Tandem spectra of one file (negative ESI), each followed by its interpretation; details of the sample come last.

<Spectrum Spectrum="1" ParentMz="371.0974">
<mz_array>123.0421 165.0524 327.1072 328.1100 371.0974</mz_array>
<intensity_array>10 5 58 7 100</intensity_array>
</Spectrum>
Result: Tentative composition C16H19O10-. This ion alone may not settle the call. Confidence 0.80.
Peak formulas, by exact mass: m/z 371.0974 C16H19O10- (precursor); m/z 327.1072 C15H19O8- loss of CO2

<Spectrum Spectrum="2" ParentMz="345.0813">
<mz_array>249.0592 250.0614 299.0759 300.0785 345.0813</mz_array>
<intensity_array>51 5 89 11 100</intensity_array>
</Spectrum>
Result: Tentative composition C14H17O10-. Confidence 0.64.
Peak formulas, by exact mass: m/z 345.0813 C14H17O10- (precursor); m/z 299.0759 C13H15O8- loss of CH2O2; m/z 249.0592 C9H13O8- loss of C5H4O2

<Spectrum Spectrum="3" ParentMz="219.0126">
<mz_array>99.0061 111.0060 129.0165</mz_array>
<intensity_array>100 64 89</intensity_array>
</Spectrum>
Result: Tentative composition C7H7O8-. This spectrum alone may not be enough to confirm it. Some main peaks are unassigned, so the spectrum may be mixed. Collision energy 30.

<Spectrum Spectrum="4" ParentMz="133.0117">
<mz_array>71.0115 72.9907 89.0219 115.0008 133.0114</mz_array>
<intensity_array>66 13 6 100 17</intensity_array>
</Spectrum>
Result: Tentative composition C8H5S-. May be an in-source fragment. Collision energy 30.

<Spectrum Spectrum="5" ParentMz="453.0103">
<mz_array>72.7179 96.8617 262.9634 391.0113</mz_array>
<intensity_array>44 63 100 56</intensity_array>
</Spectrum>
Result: Reads as inorganic or metal-containing ion. Confidence 0.80. Collision energy 30.

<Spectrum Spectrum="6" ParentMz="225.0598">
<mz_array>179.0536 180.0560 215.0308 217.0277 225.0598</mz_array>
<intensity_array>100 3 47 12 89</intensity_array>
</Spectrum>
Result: The ion is C7H13O8-. This scan alone may not settle the call. Confidence 0.92.
Peak formulas, by exact mass: m/z 225.0598 C7H13O8- (precursor); m/z 179.0536 C6H11O6- loss of CH2O2

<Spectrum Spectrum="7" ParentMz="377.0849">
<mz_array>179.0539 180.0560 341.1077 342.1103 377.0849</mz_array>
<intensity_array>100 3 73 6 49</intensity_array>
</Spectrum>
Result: Tentative composition C12H22ClO11-. This ion alone may not settle the call. Confidence 0.88.
Peak formulas, by exact mass: m/z 377.0849 C12H22ClO11- (precursor); m/z 341.1077 C12H21O11- loss of HCl; m/z 179.0539 C6H11O6- loss of C6H11ClO5

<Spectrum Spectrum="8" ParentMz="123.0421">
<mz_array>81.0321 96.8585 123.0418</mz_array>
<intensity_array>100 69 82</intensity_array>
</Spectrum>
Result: Tentative composition C3H3N6-. Collision energy 30.

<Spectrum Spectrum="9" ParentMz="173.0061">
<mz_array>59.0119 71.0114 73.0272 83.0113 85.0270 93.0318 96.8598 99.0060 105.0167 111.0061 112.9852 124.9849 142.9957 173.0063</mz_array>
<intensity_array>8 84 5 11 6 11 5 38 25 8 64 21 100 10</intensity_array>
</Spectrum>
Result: Mass differences fit CH2O to 142.9957, C2H4O2 to 112.9852, C2H2O3 to 99.0060. Formula: undetermined. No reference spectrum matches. Collision energy 30.

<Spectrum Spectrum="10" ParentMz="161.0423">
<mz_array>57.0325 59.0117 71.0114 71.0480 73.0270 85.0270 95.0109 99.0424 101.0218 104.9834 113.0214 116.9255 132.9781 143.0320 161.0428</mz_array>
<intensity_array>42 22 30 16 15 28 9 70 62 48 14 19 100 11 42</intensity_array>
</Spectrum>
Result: Mass differences fit H2O to 143.0320, C2H4O2 to 101.0218. Formula: undetermined. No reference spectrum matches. Collision energy 30.

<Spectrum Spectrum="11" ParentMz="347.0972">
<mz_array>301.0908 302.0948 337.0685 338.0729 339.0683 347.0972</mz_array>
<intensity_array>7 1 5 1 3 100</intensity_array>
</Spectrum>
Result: Tentative composition C14H19O10-.

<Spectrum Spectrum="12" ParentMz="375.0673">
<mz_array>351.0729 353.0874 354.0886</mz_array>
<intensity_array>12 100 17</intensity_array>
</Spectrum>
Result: The ion is C16H16NaO9-. This ion alone may not settle the call. Some main peaks are unassigned, so the spectrum may be mixed.

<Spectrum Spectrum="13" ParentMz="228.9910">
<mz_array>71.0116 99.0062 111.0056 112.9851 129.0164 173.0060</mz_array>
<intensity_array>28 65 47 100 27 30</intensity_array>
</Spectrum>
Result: Reads as magnesium adduct ion (MgC9H5N2O2S-). Confidence 0.52. Collision energy 30.

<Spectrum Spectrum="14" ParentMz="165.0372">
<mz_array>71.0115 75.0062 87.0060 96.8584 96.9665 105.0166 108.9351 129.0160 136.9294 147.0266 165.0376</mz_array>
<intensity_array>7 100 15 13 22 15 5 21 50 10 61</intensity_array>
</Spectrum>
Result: Mass differences fit H2O to 147.0266, 2 H2O to 129.0160, C2H4O2 to 105.0166. Formula: undetermined. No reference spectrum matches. Collision energy 30.

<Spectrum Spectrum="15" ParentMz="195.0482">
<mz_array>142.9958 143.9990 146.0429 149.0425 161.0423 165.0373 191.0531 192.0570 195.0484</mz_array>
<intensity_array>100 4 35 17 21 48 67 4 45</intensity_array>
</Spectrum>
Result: Mass differences fit CH2O to 165.0373, CH2O2 to 149.0425. Formula: undetermined. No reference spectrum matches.
